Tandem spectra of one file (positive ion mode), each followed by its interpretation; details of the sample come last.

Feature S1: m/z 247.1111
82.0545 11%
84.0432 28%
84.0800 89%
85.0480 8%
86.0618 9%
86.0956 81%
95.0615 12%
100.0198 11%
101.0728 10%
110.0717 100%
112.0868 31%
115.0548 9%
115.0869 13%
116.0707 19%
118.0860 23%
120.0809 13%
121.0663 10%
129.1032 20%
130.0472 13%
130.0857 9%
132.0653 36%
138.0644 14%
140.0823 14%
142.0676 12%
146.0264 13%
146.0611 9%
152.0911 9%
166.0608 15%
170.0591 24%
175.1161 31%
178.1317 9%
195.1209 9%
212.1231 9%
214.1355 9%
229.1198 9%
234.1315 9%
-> Candidate ion formulas, none certain: C10H19N2O3S+ 0.61. The first would be C10H18N2O3S as [M+H]+. Under C10H19N2O3S+: main product ions: 175.1161 C9H19OS+, 146.0264 C5H8NO2S+, 142.0676 C7H12NS+, 132.0653 C5H10NO3+, 130.0857 C6H12NO2+, 129.1032 C6H13N2O+, 120.0809 C8H10N+, 118.0860 C5H12NO2+, 116.0707 C5H10NO2+, 115.0869 C5H11N2O+, 115.0548 C9H7+, 86.0956 C5H12N+, 84.0800 C5H10N+. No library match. RT = 58 s

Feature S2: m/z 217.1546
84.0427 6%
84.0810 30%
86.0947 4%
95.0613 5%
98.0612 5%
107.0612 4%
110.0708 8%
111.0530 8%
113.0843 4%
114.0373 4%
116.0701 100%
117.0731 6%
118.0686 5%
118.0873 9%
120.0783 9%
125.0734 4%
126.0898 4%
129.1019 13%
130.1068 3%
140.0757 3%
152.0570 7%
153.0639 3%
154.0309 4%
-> Tentatively Ornithine-C5:0, CCCCC(=O)NC(CCCN)C(=O)O or a related isomer (C10H20N2O3, [M+H]+). Class: Carboxylic acids and derivatives. Confidence 0.58. RT = 61 s.
Chance of each structure for C10H20N2O3 [M+H]+: 0.14 Lys-C4:0, CCCC(=O)NC(CCCCN)C(=O)O; 0.04 Ornithine-C5:0, CCCCC(=O)NC(CCCN)C(=O)O; 0.82 not listed
Peak formulas, by exact mass: 84.0810: C5H10N+; 95.0613: C5H7N2+; 116.0701: C5H10NO2+; 129.1019: C6H13N2O+

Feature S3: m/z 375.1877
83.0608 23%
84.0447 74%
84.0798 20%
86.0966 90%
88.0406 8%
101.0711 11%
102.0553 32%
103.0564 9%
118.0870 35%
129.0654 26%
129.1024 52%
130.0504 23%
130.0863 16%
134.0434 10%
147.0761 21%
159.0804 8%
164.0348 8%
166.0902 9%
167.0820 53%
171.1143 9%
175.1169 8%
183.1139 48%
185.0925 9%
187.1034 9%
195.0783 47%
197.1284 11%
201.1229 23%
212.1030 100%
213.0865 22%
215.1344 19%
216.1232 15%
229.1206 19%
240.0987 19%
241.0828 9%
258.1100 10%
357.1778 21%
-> Likely formula C15H26N4O7 ([M+H]+, ion C15H27N4O7+). Confidence 0.86. RT = 63 s.
Chance of each structure for C15H26N4O7 [M+H]+: 0.15 Gln-Glu-Val, CC(C)C(NC(=O)C(CCC(=O)O)NC(=O)C(N)CCC(N)=O)C(=O)O; 0.09 Glu-Gln-Val, CC(C)C(NC(=O)C(CCC(N)=O)NC(=O)C(N)CCC(=O)O)C(=O)O; 0.76 not listed
Peak formulas, by exact mass: 83.0608: C4H7N2+; 84.0447: C4H6NO+; 84.0798: C5H10N+; 86.0966: C5H12N+; 101.0711: C4H9N2O+; 102.0553: C4H8NO2+; 118.0870: C5H12NO2+; 129.0654: C5H9N2O2+; 129.1024: C6H13N2O+; 130.0504: C5H8NO3+; 130.0863: C6H12NO2+; 147.0761: C5H11N2O3+; 159.0804: C11H11O+; 164.0348: C8H6NO3+; 167.0820: C8H11N2O2+; 183.1139: C9H15N2O2+; 185.0925: C8H13N2O3+; 195.0783: C12H9N3+•; 197.1284: C10H17N2O2+; 201.1229: C9H17N2O3+; 212.1030: C9H14N3O3+; 213.0865: C9H13N2O4+; 216.1232: C10H18NO4+; 229.1206: C13H15N3O+•; 240.0987: C10H14N3O4+; 241.0828: C10H13N2O5+; 357.1778: C15H25N4O6+

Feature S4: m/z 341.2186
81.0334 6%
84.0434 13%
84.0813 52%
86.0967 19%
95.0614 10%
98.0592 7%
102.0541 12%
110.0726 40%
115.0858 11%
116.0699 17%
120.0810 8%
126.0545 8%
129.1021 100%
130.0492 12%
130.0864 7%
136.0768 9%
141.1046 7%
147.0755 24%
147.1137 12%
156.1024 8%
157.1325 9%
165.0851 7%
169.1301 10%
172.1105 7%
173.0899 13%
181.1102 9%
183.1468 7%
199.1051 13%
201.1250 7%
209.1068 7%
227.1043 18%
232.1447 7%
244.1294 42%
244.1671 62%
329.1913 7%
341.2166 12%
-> Tentatively prolylprolyllysine, NCCCCC(NC(=O)C1CCCN1C(=O)C1CCCN1)C(=O)O or a related isomer (C16H28N4O4, [M+H]+). A better scan would help confirm this. Confidence 0.69. RT = 63 s.
Chance of each structure for C16H28N4O4 [M+H]+: 0.32 prolylprolyllysine, NCCCCC(NC(=O)C1CCCN1C(=O)C1CCCN1)C(=O)O; 0.68 not listed
Peak formulas, by exact mass: 81.0334: C5H5O+; 84.0813: C5H10N+; 86.0967: C5H12N+; 98.0592: C5H8NO+; 102.0541: C4H8NO2+; 115.0858: C5H11N2O+; 116.0699: C5H10NO2+; 120.0810: C8H10N+; 126.0545: C6H8NO2+; 129.1021: C6H13N2O+; 130.0492: C5H8NO3+; 130.0864: C6H12NO2+; 147.0755: C5H11N2O3+; 147.1137: C6H15N2O2+; 156.1024: C8H14NO2+; 209.1068: C14H13N2+; 227.1043: C13H13N3O+•; 232.1447: C13H18N3O+; 244.1294: C10H18N3O4+; 341.2166: C16H29N4O4+ (precursor)

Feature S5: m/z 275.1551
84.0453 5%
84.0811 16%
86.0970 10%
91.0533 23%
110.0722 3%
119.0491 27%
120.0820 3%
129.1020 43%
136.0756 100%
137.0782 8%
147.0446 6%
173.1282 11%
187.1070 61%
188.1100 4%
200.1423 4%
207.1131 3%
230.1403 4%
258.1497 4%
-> By mass alone: 91.0533 C7H7+, 86.0970 C5H12N+, 84.0811 C5H10N+, 84.0453 C4H6NO+. Commonly read as 91.0533 (benzyl or tropylium), 84.0811 (lysine or pipecolate immonium), though other structures fit. No formula scored well. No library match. RT = 65 s

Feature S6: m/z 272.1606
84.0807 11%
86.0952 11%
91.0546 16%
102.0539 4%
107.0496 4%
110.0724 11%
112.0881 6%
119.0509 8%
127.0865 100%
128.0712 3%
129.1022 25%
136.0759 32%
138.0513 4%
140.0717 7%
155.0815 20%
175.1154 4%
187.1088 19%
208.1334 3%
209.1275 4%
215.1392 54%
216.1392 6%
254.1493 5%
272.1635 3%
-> Tentatively Gly-Pro-Val, CC(C)C(NC(=O)C1CCCN1C(=O)CN)C(=O)O or a related isomer (C12H21N3O4, [M+H]+). Confidence 0.64. RT = 66 s.
Chance of each structure for C12H21N3O4 [M+H]+: 0.64 Gly-Pro-Val, CC(C)C(NC(=O)C1CCCN1C(=O)CN)C(=O)O; 0.36 not listed
Peak formulas, by exact mass: 84.0807: C5H10N+; 91.0546: C7H7+; 127.0865: C6H11N2O+; 129.1022: C6H13N2O+; 136.0759: C8H10NO+; 155.0815: C7H11N2O2+; 187.1088: C8H15N2O3+; 209.1275: C11H17N2O2+; 215.1392: C10H19N2O3+; 254.1493: C12H20N3O3+; 272.1635: C12H22N3O4+ (precursor)

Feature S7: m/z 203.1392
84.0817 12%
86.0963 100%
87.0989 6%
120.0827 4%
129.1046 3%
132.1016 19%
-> Likely formula C9H18N2O3 ([M+H]+, ion C9H19N2O3+). Class: Carboxylic acids and derivatives. A better scan would help confirm this. Confidence 0.79. RT = 70 s.
Peak formulas, by exact mass: 84.0817: C5H10N+; 86.0963: C5H12N+; 132.1016: C6H14NO2+

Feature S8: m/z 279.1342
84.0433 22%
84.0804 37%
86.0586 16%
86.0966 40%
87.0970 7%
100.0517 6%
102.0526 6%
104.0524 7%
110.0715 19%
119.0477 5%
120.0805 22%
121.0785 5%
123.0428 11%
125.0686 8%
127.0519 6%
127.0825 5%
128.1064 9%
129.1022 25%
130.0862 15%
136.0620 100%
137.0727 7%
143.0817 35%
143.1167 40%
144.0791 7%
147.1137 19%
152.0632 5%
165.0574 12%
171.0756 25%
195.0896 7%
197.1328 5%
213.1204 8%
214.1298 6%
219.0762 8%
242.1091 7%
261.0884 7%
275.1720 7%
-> Ion formula probably C14H19N2O4+. A better scan would help confirm this. Confidence 0.74. RT = 72 s.
Chance of each structure for C14H18N2O4 [M+H]+: 0.25 NC(Cc1ccccc1)C(=O)N1CC(O)CC1C(=O)O; 0.75 not listed
Peak formulas, by exact mass: 84.0804: C5H10N+; 86.0966: C5H12N+; 120.0805: C8H10N+; 128.1064: C7H14NO+; 129.1022: C6H13N2O+; 130.0862: C6H12NO2+; 143.0817: C6H11N2O2+; 147.1137: C6H15N2O2+; 165.0574: C12H7N+•; 171.0756: C7H11N2O3+; 219.0762: C11H11N2O3+

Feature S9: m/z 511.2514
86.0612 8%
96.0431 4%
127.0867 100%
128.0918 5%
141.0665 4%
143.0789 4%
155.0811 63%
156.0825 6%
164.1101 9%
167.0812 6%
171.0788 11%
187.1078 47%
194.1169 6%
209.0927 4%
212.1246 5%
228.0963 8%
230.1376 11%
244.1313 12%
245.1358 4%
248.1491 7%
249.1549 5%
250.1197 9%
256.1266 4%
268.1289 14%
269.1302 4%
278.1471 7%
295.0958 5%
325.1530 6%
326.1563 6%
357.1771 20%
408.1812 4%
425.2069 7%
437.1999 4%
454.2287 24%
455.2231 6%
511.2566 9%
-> Tentatively CC(NC(=O)C1CCCN1C(=O)CNC(=O)C1CC(O)CN1C(=O)C1CCCN1C(=O)CN)C(=O)O or a related isomer (C22H34N6O8, [M+H]+). Confidence 0.68. RT = 72 s.
Chance of each structure for C22H34N6O8 [M+H]+: 0.68 CC(NC(=O)C1CCCN1C(=O)CNC(=O)C1CC(O)CN1C(=O)C1CCCN1C(=O)CN)C(=O)O; 0.32 not listed
Peak formulas, by exact mass: 127.0867: C6H11N2O+; 155.0811: C7H11N2O2+; 167.0812: C8H11N2O2+; 171.0788: C10H9N3+•; 187.1078: C8H15N2O3+; 194.1169: C11H16NO2+; 209.0927: C10H13N2O3+; 212.1246: C6H18N3O5+; 249.1549: C9H21N4O4+; 250.1197: C12H16N3O3+; 268.1289: C12H18N3O4+; 325.1530: C19H21N2O3+; 326.1563: C11H24N3O8+; 357.1771: C15H25N4O6+; 454.2287: C20H32N5O7+; 455.2231: C19H31N6O7+; 511.2566: C22H35N6O8+ (precursor)

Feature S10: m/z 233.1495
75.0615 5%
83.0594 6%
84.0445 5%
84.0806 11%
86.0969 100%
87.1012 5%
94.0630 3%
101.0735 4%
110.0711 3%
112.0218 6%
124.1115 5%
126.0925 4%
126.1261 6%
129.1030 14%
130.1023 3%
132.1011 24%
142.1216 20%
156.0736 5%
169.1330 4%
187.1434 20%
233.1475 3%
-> Likely formula C10H20N2O4 ([M+H]+, ion C10H21N2O4+). Confidence 0.87. RT = 73 s.
Peak formulas, by exact mass: 83.0594: C4H7N2+; 84.0445: C4H6NO+; 84.0806: C5H10N+; 86.0969: C5H12N+; 124.1115: C8H14N+; 129.1030: C6H13N2O+; 132.1011: C6H14NO2+; 187.1434: C9H19N2O2+; 233.1475: C10H21N2O4+ (precursor)

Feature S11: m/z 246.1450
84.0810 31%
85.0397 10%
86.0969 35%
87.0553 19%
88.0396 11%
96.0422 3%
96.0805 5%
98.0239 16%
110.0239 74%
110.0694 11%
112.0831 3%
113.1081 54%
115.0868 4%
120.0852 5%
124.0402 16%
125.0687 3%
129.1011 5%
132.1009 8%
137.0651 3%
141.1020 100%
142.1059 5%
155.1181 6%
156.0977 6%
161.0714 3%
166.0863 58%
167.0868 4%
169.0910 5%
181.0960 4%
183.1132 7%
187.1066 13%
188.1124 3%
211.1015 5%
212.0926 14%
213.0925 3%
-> Tentatively Asn-Leu, CC(C)CC(NC(=O)C(N)CC(N)=O)C(=O)O or a related isomer (C10H19N3O4, [M+H]+). Class: Carboxylic acids and derivatives. Confidence 0.63. RT = 74 s.
Chance of each structure for C10H19N3O4 [M+H]+: 0.63 Asn-Leu, CC(C)CC(NC(=O)C(N)CC(N)=O)C(=O)O; 0.04 Asparaginyl-Isoleucine, CCC(C)C(NC(=O)C(N)CC(N)=O)C(=O)O; 0.33 not listed
Peak formulas, by exact mass: 84.0810: C5H10N+; 85.0397: C3H5N2O+; 86.0969: C5H12N+; 87.0553: C3H7N2O+; 88.0396: C3H6NO2+; 96.0805: C6H10N+; 98.0239: C4H4NO2+; 110.0239: C5H4NO2+; 113.1081: C6H13N2+; 115.0868: C5H11N2O+; 124.0402: C6H6NO2+; 141.1020: C7H13N2O+; 155.1181: C8H15N2O+; 166.0863: C9H12NO2+; 183.1132: C9H15N2O2+

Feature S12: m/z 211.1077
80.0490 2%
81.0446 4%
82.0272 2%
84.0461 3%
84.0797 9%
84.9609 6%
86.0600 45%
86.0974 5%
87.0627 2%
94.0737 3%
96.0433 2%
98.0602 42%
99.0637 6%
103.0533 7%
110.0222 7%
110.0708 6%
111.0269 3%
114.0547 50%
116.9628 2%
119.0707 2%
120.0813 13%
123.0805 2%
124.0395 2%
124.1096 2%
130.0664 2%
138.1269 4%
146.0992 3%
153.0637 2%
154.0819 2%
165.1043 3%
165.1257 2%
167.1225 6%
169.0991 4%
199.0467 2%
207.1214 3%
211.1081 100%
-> Tentatively Cyclic-Pro-hyp, O=C1C2CC(O)CN2C(=O)C2CCCN12 or a related isomer (C10H14N2O3, [M+H]+). Class: Carboxylic acids and derivatives. Confidence 0.61. RT = 75 s.
Chance of each structure for C10H14N2O3 [M+H]+: 0.61 Cyclic-Pro-hyp, O=C1C2CC(O)CN2C(=O)C2CCCN12; 0.39 not listed
Peak formulas, by exact mass: 81.0446: C4H5N2+; 86.0600: C4H8NO+; 86.0974: C5H12N+; 98.0602: C5H8NO+; 103.0533: C8H7+; 114.0547: C5H8NO2+; 120.0813: C8H10N+; 123.0805: C8H11O+; 211.1081: C10H15N2O3+ (precursor)

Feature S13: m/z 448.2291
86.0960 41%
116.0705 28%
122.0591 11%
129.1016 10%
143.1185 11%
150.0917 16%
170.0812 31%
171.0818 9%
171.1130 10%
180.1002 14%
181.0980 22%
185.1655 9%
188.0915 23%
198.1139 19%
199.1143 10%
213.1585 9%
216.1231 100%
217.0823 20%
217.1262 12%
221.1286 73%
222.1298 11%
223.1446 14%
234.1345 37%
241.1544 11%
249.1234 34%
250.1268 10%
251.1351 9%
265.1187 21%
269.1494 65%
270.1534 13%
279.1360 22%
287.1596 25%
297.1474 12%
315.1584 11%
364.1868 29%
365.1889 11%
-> Likely formula C19H33N3O9 ([M+H]+, ion C19H34N3O9+). Confidence 0.86. RT = 78 s.
Chance of each structure for C19H33N3O9 [M+H]+: 0.18 CC(NC(=O)C(NCC(=O)C(O)C(O)C(O)CO)C(C)C)C(=O)N1CCCC1C(=O)O (in silico); 0.82 not listed
Peak formulas, by exact mass: 86.0960: C5H12N+; 116.0705: C5H10NO2+; 122.0591: C7H8NO+; 129.1016: C6H13N2O+; 143.1185: C7H15N2O+; 150.0917: C9H12NO+; 170.0812: C8H12NO3+; 171.1130: C8H15N2O2+; 181.0980: C9H13N2O2+; 185.1655: C10H21N2O+; 188.0915: C8H14NO4+; 213.1585: C11H21N2O2+; 216.1231: C10H18NO4+; 217.0823: C8H13N2O5+; 221.1286: C12H17N2O2+; 223.1446: C12H19N2O2+; 234.1345: C10H20NO5+; 241.1544: C12H21N2O3+; 269.1494: C13H21N2O4+; 287.1596: C13H23N2O5+; 297.1474: C17H19N3O2+•; 315.1584: C17H21N3O3+•; 364.1868: C18H26N3O5+

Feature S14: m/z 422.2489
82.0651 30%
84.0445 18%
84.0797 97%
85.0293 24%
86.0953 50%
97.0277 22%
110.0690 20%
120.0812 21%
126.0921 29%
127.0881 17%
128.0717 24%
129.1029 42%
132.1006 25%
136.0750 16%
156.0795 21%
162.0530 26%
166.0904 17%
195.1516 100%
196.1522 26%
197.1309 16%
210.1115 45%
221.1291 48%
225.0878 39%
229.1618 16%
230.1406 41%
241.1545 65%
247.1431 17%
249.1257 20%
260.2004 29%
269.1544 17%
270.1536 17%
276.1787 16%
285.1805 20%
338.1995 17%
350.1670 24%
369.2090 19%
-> Likely formula C18H35N3O8 ([M+H]+, ion C18H36N3O8+). A better scan would help confirm this. Confidence 0.75. RT = 81 s.
Peak formulas, by exact mass: 82.0651: C5H8N+; 84.0445: C4H6NO+; 85.0293: C4H5O2+; 97.0277: C5H5O2+; 120.0812: C8H10N+; 126.0921: C7H12NO+; 129.1029: C6H13N2O+; 136.0750: C8H10NO+; 210.1115: C11H16NO3+; 221.1291: C12H17N2O2+; 225.0878: C10H13N2O4+; 230.1406: C14H18N2O+•; 241.1545: C12H21N2O3+; 260.2004: C17H26NO+; 270.1536: C10H24NO7+; 285.1805: C14H25N2O4+

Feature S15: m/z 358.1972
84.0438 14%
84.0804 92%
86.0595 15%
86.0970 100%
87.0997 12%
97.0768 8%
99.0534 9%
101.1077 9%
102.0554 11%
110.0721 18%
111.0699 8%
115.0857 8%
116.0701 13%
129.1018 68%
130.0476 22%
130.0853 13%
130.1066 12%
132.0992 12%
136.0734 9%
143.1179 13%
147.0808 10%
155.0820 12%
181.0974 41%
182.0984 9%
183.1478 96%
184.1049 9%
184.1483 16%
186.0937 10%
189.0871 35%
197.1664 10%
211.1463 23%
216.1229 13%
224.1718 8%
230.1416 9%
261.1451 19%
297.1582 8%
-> Ion formula probably C16H28N3O6+. Confidence 0.80. RT = 82 s.
Chance of each structure for C16H27N3O6 [M+H]+: 0.15 Pro-Ile-Glu, CCC(C)C(NC(=O)C1CCCN1)C(=O)NC(CCC(=O)O)C(=O)O; 0.85 not listed
Peak formulas, by exact mass: 84.0438: C4H6NO+; 84.0804: C5H10N+; 86.0595: C4H8NO+; 86.0970: C5H12N+; 97.0768: C5H9N2+; 101.1077: C5H13N2+; 102.0554: C4H8NO2+; 110.0721: C5H8N3+; 115.0857: C5H11N2O+; 116.0701: C5H10NO2+; 129.1018: C6H13N2O+; 130.0853: C6H12NO2+; 143.1179: C7H15N2O+; 147.0808: C10H11O+; 155.0820: C7H11N2O2+; 181.0974: C9H13N2O2+; 189.0871: C7H13N2O4+; 216.1229: C10H18NO4+; 261.1451: C11H21N2O5+

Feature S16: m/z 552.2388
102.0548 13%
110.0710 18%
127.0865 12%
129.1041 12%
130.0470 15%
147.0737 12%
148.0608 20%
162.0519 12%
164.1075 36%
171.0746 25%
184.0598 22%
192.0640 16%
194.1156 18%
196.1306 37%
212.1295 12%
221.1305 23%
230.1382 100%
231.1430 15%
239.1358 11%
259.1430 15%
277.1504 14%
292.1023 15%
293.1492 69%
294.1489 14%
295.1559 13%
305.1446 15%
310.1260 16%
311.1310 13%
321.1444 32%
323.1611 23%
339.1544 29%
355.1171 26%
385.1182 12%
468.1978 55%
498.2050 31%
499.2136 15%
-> Likely formula C22H37N3O13 ([M+H]+, ion C22H38N3O13+). A better scan would help confirm this. Confidence 0.71. RT = 82 s.
Peak formulas, by exact mass: 102.0548: C4H8NO2+; 110.0710: C5H8N3+; 127.0865: C6H11N2O+; 148.0608: C5H10NO4+; 164.1075: C10H14NO+; 184.0598: C8H10NO4+; 212.1295: C14H16N2+•; 230.1382: C11H20NO4+; 259.1430: C15H19N2O2+; 292.1023: C11H18NO8+; 293.1492: C15H21N2O4+; 294.1489: C19H20NO2+; 323.1611: C16H23N2O5+; 339.1544: C16H23N2O6+; 468.1978: C21H30N3O9+; 498.2050: C19H34N2O13+•; 499.2136: C19H35N2O13+

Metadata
Sample origin: Bacteroides dorei
Acquired on: maXis
Extract: methanol
Method: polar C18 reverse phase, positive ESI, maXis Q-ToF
Strain: Bacteroides dorei CL02T00C15
Time: 72 h anaerobic incubation
Medium: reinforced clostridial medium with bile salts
Material: bacterial culture
Data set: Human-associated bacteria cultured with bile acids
